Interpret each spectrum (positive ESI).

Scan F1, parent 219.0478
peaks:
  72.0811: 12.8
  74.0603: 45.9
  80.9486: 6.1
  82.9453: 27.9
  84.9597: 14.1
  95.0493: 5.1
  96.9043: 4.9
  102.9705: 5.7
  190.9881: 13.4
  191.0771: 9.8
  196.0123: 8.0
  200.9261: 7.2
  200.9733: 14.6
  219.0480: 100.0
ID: Low-mass fragments fit 95.0493 C6H7O+. Formula: undetermined. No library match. RT = 0.3 min

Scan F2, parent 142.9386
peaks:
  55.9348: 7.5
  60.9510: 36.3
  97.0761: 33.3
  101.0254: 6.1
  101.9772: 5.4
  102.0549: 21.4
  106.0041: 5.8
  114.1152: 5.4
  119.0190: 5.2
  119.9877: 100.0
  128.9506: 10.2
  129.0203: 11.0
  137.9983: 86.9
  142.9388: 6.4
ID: Formula: undetermined. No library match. RT = 0.4 min

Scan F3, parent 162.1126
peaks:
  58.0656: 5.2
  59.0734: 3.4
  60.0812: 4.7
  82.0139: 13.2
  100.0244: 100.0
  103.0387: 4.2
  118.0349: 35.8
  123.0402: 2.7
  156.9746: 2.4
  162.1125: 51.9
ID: Ion formula C7H16NO3+; adduct and structure open. This scan alone may not settle the call. Some main peaks are unassigned, so the spectrum may be mixed. RT = 0.4 min

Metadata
Source given for the study: environmental samples
Acquired on: Q Exactive
Study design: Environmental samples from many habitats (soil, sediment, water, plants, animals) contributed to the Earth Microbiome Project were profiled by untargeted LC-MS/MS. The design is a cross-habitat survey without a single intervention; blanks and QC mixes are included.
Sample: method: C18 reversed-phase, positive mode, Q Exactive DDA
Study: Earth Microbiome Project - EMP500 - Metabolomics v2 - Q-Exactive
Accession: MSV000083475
